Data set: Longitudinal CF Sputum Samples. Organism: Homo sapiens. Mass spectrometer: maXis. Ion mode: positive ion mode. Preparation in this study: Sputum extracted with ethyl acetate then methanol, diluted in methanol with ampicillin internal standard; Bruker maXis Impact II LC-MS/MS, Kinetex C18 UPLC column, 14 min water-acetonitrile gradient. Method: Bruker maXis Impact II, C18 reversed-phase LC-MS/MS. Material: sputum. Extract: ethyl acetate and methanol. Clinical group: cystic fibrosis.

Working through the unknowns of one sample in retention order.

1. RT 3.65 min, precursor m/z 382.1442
106.061[99] 114.034[19] 118.063[20] 127.047[29]
146.058[18] 160.041[100] 173.069[37] 178.084[56]
187.053[29](C7H11N2O2S+ (loss of C10H13NO3)) 200.038[18](C8H10NO3S+ (loss of C9H14N2O2)) 201.065[59](C11H9N2O2+ (loss of C6H15NO3S)) 213.066[16]
216.067[16](C15H8N2+•) 233.094[28](C15H11N3+•) 247.073[27](C15H9N3O+•) 259.071[32](C13H11N2O4+ (loss of C4H13NOS))
285.125[22] 333.091[37]
-> Likely formula C17H23N3O5S ([M+H]+, ion C17H24N3O5S+). (p = 0.79).
Candidates for C17H23N3O5S [M+H]+, with the chance of each: COC(=O)C(NC(=O)C(N)c1ccccc1)C1NC(C(=O)O)C(C)(C)S1 (in silico) (14%); none of these (86%)

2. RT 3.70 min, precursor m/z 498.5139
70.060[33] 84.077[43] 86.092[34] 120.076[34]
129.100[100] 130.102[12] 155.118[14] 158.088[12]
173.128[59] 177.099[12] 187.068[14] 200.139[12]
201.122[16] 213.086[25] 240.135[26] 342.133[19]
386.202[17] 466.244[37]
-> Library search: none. No confident formula. Low-mass fragments fit 173.128 C8H17N2O2+, 155.118 C8H15N2O+.

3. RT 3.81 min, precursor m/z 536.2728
84.040[3] 86.091[13] 102.051[4] 120.077[100](C3H10N3O2+)
121.081[8] 129.100[3] 171.111[14] 177.101[20](C10H13N2O+)
178.102[4] 201.085[21](C6H11N5O3+•) 205.096[9](C11H13N2O2+) 219.097[5](C8H15N2O5+)
249.123[17](C13H17N2O3+) 277.117[7] 309.162[4] 318.183[8]
-> Likely formula C25H37N5O8 ([M+H]+, ion C25H38N5O8+). (p = 0.79)

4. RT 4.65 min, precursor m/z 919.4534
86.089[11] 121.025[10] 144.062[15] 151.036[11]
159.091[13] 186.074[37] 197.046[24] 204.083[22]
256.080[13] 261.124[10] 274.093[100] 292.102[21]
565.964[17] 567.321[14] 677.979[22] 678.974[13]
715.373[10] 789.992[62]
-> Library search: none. No confident formula.

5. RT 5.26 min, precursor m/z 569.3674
70.060[15] 84.076[10] 86.092[45] 129.099[52]
131.115[12] 201.123[100](C9H17N2O3+) 202.129[11] 214.154[21](C10H20N3O2+)
228.170[21](C11H22N3O2+) 229.118[51](C10H17N2O4+) 229.154[91](C11H21N2O3+) 230.158[16]
242.151[42] 341.219[12](C16H29N4O4+) 342.205[14] 355.235[14](C19H33NO5+•)
440.326[14](C25H40N6O+•) 470.261[12](C21H36N5O7+ (loss of C6H13N))
-> Likely formula C27H48N6O7 ([M+H]+, ion C27H49N6O7+). (p = 0.71)

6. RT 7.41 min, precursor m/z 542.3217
86.092[7] 104.104[7] 137.051[7] 146.978[23]
184.072[100](C9H12O4+•) 195.097[6] 237.109[5](C11H18NaO4+) 295.152[5]
337.274[23](C21H37O3+) 338.281[8] 483.247[16](C23H41NaO7P+ (loss of C3H9N)) 484.243[5](C22H40NNaO7P+ (loss of C4H10))
-> Ion formula probably C26H50NNaO7P+. Class: Glycerophospholipids. (p = 0.87)

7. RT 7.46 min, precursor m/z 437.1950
123.040[7] 303.121[23](C15H20NaO5+ (loss of C9H10O)) 435.236[5] 437.195[100](C24H30NaO6+ precursor)
-> Ion formula probably C24H30NaO6+. (p = 0.90).
Candidates for C24H30O6 [M+Na]+, with the chance of each: CCc1ccc(C2OC3COC(c4ccc(CC)cc4)OC3C(C(O)CO)O2)cc1 (12%); Dimethyldibenzylidene sorbitol, Cc1ccc(C2OC3COC(c4ccc(C)c(C)c4)OC3C(C(O)CO)O2)cc1C (7%); none of these (81%)

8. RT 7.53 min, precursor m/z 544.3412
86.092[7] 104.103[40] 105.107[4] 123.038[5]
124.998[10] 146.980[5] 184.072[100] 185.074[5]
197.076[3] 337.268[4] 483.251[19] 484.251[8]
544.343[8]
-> Composition C28H51NO7P+; not identified further. A better scan would help confirm this.

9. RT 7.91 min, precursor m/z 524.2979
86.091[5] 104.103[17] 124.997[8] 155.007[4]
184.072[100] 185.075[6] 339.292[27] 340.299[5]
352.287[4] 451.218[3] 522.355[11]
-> Ion formula probably C24H47NO9P+. A better scan would help confirm this.

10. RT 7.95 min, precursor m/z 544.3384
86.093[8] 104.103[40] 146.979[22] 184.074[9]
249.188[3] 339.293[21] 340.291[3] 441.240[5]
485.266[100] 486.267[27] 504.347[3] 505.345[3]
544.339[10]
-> Composition C26H52NNaO7P+; not identified further. Another ion of the same compound would help confirm this.

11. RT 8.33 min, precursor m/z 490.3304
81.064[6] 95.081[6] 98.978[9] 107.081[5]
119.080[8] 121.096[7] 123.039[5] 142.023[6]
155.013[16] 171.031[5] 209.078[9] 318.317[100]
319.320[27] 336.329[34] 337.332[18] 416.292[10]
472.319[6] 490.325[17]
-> Ion formula probably C25H49NO6P+. A better scan would help confirm this.

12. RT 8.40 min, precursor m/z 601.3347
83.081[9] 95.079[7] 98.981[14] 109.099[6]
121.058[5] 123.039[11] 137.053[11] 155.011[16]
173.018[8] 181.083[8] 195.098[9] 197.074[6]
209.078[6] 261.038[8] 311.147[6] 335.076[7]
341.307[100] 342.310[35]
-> Ion formula probably C27H54O12P+. Another ion of the same compound would help confirm this.

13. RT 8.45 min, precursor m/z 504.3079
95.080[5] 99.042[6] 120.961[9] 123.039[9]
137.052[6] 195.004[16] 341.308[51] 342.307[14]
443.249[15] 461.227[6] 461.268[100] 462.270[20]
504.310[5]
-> Composition C23H48NNaO7P+; not identified further. A better scan would help confirm this.

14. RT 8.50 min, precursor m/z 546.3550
97.059[7] 104.103[33] 123.038[5] 123.077[5](C6H12NaO+)
146.980[17] 184.071[24] 207.997[8](C3H8NNaO6P+) 341.305[33](C21H41O3+)
342.314[5](C24H40N+) 443.251[12] 487.280[100](C23H45NaO7P+ (loss of C3H9N)) 488.280[22]
489.287[8] 546.351[11](C26H54NNaO7P+ precursor)
-> Probably LPC 18:0, C26H54NO7P, as [M+Na]+. (p = 0.87)

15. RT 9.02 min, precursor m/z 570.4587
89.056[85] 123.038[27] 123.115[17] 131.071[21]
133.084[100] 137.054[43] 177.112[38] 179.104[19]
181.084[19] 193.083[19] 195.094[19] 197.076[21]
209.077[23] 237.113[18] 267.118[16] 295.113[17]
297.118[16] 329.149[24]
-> Ion formula probably C29H64NO9+. The call may need more than this one scan. Much of the strong signal is not assigned to this ion.

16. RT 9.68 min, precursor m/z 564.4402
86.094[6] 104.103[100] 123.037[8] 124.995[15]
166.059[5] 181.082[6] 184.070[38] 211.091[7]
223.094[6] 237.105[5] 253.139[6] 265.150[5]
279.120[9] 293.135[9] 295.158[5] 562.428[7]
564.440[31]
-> Composition C30H63NO6P+; not identified further. A better scan would help confirm this. Much of the strong signal is not assigned to this ion.

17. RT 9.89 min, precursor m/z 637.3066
83.044[3] 123.038[3] 147.114[10] 239.047[8](C11H12O4P+)
295.111[6](C22H15O+) 337.024[52](C11H15O8P2+) 338.026[9] 393.088[66]
394.090[11] 469.118[10](C21H27O8P2+ (loss of C12H24)) 525.181[44](C25H35O8P2+ (loss of C8H16)) 526.184[12]
581.243[100](C29H43O8P2+ (loss of C4H8)) 582.247[33] 583.249[6] 637.308[17](C33H51O8P2+ precursor)
-> Ion formula probably C33H51O8P2+. (p = 0.58).
Candidates for C33H50O8P2 [M+H]+, with the chance of each: CC(C)(C)c1ccc(OP2(=O)OCC3(CO2)COP(=O)(Oc2ccc(C(C)(C)C)cc2C(C)(C)C)OC3)c(C(C)(C)C)c1 (47%); none of these (53%)

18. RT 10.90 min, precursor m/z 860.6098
123.037[8] 137.057[4] 184.073[25](C9H12O4+•) 193.084[4]
209.078[8] 221.115[5] 250.251[5] 251.124[4]
262.253[100](C18H32N+) 263.257[21] 264.264[10] 280.263[23](C18H34NO+)
399.206[5] 445.241[4] 500.484[10] 501.486[5](C31H65O4+)
518.495[26] 519.495[7]
-> A weak lead: Hex2Cer 34:2;O2, C46H85NO13, [M+H]+. (p = 0.74)

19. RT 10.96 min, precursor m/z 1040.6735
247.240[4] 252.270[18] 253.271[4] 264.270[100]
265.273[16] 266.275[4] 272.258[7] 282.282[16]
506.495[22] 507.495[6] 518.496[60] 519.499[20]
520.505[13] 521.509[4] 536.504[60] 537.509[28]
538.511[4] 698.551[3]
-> Ion formula probably C52H98NO19+.

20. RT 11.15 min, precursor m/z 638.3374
123.038[10] 215.142[13](C15H19O+) 223.052[40](C11H12O3P+) 237.110[8]
271.204[13](C19H27O+) 279.116[37](C22H15+) 280.115[8] 297.127[13](C22H17O+)
335.177[26](C19H28O3P+) 433.155[8](C19H31O7P2+) 453.124[47] 454.124[12]
509.186[100](C25H35O7P2+ (loss of C8H19N)) 510.188[24] 565.254[19] 566.255[10]
621.316[36] 622.316[22](C33H52O7P2+•)
-> [M+NH4]+ of C33H50O7P2; best candidate, uncertain: CC(C)(C)c1ccc(OP2OCC3(CO2)COP(=O)(Oc2ccc(C(C)(C)C)cc2C(C)(C)C)OC3)c(C(C)(C)C)c1. (p = 0.52).
Candidates for C33H50O7P2 [M+NH4]+, with the chance of each: CC(C)(C)c1ccc(OP2OCC3(CO2)COP(=O)(Oc2ccc(C(C)(C)C)cc2C(C)(C)C)OC3)c(C(C)(C)C)c1 (52%); none of these (48%)

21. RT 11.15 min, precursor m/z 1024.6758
252.269[9](C17H34N+) 264.268[100](C18H34N+) 265.271[21] 282.279[20](C18H36NO+)
403.199[3] 490.501[4] 502.500[13] 503.503[4]
520.509[52] 521.515[19] 522.517[3] 1007.661[3]
-> [M+H]+ of C52H97NO18; a weak lead is iGb3Cer d18:1/16:0, CCCCCCCCCCCCCC=CC(O)C(COC1OC(CO)C(OC2OC(CO)C(O)C(OC3OC(CO)C(O)C(O)C3O)C2O)C(O)C1O)NC(=O)CCCCCCCCCCCCCCC or something close to it. Class: Sphingolipids. (p = 0.53).
Candidates for C52H97NO18 [M+H]+, with the chance of each: CCCCCCCCCCCCCC=CC(O)C(COC1OC(CO)C(OC2OC(CO)C(OC3OC(CO)C(O)C(O)C3O)C(O)C2O)C(O)C1O)NC(=O)CCCCCCCCCCCCCCC (14%); iGb3Cer d18:1/16:0, CCCCCCCCCCCCCC=CC(O)C(COC1OC(CO)C(OC2OC(CO)C(O)C(OC3OC(CO)C(O)C(O)C3O)C2O)C(O)C1O)NC(=O)CCCCCCCCCCCCCCC (5%); none of these (81%)

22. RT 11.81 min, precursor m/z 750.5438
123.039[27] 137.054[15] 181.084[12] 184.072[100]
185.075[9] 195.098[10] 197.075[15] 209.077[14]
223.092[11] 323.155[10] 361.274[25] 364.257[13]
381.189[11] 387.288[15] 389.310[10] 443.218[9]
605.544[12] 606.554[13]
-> Composition C43H77NO7P+; not identified further. A better scan would help confirm this.

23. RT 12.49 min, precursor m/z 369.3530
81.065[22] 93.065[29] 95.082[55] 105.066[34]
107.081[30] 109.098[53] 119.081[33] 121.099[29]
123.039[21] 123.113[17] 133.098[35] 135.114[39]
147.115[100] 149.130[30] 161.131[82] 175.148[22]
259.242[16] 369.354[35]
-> Composition C27H45+; not identified further. Much of the strong signal is not assigned to this ion.

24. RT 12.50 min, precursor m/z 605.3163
109.096[10] 123.040[8] 147.016[7] 147.115[16]
215.142[14](C15H19O+) 223.051[44] 224.059[7] 271.206[30](C19H27O+)
279.114[100](C15H20O3P+) 280.113[15] 297.124[13] 335.178[14](C19H28O3P+)
343.086[13](C15H21O5P2+) 361.097[15](C15H23O6P2+) 602.513[10] 603.394[8]
603.492[10] 605.318[23](C33H51O6P2+ precursor)
-> Likely Bis (2,4-di-tert-butylphenyl) pentaerythritol diphosphite, CC(C)(C)c1ccc(OP2OCC3(CO2)COP(Oc2ccc(C(C)(C)C)cc2C(C)(C)C)OC3)c(C(C)(C)C)c1 (C33H50O6P2, [M+H]+). Class: Benzene and substituted derivatives. (p = 0.71).
Candidates for C33H50O6P2 [M+H]+, with the chance of each: Bis (2,4-di-tert-butylphenyl) pentaerythritol diphosphite, CC(C)(C)c1ccc(OP2OCC3(CO2)COP(Oc2ccc(C(C)(C)C)cc2C(C)(C)C)OC3)c(C(C)(C)C)c1 (71%); none of these (29%)
